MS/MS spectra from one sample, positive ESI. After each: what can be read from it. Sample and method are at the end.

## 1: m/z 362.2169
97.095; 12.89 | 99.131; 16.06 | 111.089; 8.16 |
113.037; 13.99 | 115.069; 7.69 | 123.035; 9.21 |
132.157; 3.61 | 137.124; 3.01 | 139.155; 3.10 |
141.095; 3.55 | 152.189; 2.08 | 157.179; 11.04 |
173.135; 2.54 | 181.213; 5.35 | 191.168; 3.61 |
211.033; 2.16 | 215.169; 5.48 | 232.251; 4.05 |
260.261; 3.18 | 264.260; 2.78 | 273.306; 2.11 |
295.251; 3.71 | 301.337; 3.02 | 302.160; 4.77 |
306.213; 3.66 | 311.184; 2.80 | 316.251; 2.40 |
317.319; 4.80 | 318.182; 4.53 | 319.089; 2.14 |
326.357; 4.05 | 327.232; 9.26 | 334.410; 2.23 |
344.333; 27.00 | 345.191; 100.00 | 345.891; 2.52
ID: Ion C17H32NO7+, likely [M+NH4]+ of C17H28O7; structure open. A better scan would help confirm this. Confidence 0.74. Retention time: 627 s.
Fragment ions: 302.160: C14H24NO6+; 345.191: C17H29O7+

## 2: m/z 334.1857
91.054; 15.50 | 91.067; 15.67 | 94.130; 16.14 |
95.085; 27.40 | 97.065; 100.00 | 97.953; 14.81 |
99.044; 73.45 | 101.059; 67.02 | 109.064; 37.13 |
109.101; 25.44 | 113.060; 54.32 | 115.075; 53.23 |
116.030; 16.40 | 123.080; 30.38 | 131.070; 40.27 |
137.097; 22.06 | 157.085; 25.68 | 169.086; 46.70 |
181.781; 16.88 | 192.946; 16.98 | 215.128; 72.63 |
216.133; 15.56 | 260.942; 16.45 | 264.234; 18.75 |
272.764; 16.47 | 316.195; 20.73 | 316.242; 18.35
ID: Best ion formula, uncertain: C15H28NO7+. This spectrum alone may not be enough to confirm it. Confidence 0.77. Retention time: 627 s.
Fragment ions: 91.054: C7H7+; 95.085: C7H11+; 97.065: C6H9O+; 99.044: C5H7O2+; 101.059: C5H9O2+; 109.064: C7H9O+; 109.101: C8H13+; 113.060: C6H9O2+; 115.075: C6H11O2+; 123.080: C8H11O+; 131.070: C6H11O3+; 169.086: C9H13O3+; 215.128: C11H19O4+

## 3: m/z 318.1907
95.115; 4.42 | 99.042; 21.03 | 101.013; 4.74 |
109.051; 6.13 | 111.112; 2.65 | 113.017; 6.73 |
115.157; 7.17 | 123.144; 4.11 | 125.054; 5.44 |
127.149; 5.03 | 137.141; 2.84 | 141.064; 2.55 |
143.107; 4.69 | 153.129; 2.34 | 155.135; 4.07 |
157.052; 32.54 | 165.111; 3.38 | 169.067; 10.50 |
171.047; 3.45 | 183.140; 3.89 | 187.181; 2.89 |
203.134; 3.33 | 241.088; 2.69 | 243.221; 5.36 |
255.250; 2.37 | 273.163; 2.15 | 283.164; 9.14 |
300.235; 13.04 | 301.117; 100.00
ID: Composition C15H28NO6+; not identified further. A better scan would help confirm this. Much of the strong signal is not assigned to this ion. Retention time: 629 s.

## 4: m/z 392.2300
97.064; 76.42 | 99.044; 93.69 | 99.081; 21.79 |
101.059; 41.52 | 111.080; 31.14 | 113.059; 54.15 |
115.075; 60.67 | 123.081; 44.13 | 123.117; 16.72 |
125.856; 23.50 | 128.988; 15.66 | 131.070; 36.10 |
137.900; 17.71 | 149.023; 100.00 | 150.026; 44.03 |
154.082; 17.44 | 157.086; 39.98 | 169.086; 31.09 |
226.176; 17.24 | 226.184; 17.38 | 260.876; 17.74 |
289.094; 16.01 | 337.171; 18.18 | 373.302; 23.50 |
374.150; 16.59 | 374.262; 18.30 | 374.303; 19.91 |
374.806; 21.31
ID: Fragments with one fitting formula: 157.086 C8H13O3+, 123.117 C9H15+, 123.081 C8H11O+, 115.075 C6H11O2+, 101.059 C5H9O2+, 97.064 C6H9O+. Retention time: 631 s.

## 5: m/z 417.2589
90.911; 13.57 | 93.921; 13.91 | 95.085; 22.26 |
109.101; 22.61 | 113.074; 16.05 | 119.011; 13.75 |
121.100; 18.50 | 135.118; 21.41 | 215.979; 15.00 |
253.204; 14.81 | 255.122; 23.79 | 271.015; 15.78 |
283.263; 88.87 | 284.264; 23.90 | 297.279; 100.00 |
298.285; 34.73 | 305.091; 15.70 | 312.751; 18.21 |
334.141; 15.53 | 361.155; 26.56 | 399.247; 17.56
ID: Fragments with one fitting formula: 121.100 C9H13+, 109.101 C8H13+, 95.085 C7H11+. Candidate ion formulas, none certain: C23H38NaO5+ (49% of fragment height). Retention time: 632 s.

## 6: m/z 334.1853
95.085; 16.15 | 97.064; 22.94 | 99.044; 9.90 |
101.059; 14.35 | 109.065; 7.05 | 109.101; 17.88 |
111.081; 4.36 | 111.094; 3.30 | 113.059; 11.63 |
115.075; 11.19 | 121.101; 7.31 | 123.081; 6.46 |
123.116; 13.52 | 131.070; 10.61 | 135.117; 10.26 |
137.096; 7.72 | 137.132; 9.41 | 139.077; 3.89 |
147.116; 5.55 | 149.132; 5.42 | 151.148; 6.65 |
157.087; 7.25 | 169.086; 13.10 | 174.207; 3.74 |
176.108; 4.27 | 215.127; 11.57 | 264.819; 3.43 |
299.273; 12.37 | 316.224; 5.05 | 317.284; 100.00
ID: Best ion formula, uncertain: C15H28NO7+. This spectrum alone may not be enough to confirm it. Confidence 0.75. Retention time: 636 s.
Fragment ions: 95.085: C7H11+; 97.064: C6H9O+; 99.044: C5H7O2+; 101.059: C5H9O2+; 109.065: C7H9O+; 109.101: C8H13+; 111.081: C7H11O+; 113.059: C6H9O2+; 115.075: C6H11O2+; 121.101: C9H13+; 123.081: C8H11O+; 123.116: C9H15+; 131.070: C6H11O3+; 135.117: C10H15+; 137.096: C9H13O+; 137.132: C10H17+; 147.116: C11H15+; 149.132: C11H17+; 151.148: C11H19+; 169.086: C9H13O3+; 215.127: C11H19O4+

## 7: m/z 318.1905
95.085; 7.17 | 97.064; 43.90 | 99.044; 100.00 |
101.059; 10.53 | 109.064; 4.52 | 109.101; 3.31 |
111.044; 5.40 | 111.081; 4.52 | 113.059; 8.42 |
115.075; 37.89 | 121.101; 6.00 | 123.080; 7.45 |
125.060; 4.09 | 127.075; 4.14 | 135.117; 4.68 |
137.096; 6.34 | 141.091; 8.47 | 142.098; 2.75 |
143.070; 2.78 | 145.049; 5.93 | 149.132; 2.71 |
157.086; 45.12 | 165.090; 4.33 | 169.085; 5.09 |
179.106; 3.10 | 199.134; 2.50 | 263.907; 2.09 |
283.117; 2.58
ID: Ion C15H28NO6+, likely [M+NH4]+ of C15H24O6; structure open. Confidence 0.87. Retention time: 637 s.
Possible structures for C15H24O6 [M+NH4]+ (probability): CC=COC1C(C2COC(C)(C)O2)OC2OC(C)(C)OC21: 11%; not listed: 89%
Fragment ions: 95.085: C7H11+; 97.064: C6H9O+; 99.044: C5H7O2+; 101.059: C5H9O2+; 109.064: C7H9O+; 111.044: C6H7O2+; 111.081: C7H11O+; 113.059: C6H9O2+; 115.075: C6H11O2+; 121.101: C9H13+; 123.080: C8H11O+; 125.060: C7H9O2+; 127.075: C7H11O2+; 135.117: C10H15+; 137.096: C9H13O+; 141.091: C8H13O2+; 145.049: C6H9O4+; 157.086: C8H13O3+; 165.090: C10H13O2+; 169.085: C9H13O3+

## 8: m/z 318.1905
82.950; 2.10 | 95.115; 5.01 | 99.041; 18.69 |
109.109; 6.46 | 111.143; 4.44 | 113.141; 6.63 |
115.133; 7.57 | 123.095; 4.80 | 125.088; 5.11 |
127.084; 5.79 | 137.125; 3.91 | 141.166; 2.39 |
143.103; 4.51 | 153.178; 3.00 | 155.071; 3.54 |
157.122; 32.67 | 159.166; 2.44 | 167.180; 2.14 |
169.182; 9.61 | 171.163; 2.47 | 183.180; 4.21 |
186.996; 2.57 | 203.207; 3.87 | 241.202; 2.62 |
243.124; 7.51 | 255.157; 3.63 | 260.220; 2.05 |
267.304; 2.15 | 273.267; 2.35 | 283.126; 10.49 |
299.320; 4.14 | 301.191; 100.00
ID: Composition C15H28NO6+; not identified further. A better scan would help confirm this. Retention time: 637 s.

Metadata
MS platform: LTQ Velos ETD
Study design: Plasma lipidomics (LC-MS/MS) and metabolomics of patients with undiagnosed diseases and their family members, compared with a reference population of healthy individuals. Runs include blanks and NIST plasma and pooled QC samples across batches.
Run type: pooled QC
Method: LC-MS/MS lipidomics, positive mode
Dataset: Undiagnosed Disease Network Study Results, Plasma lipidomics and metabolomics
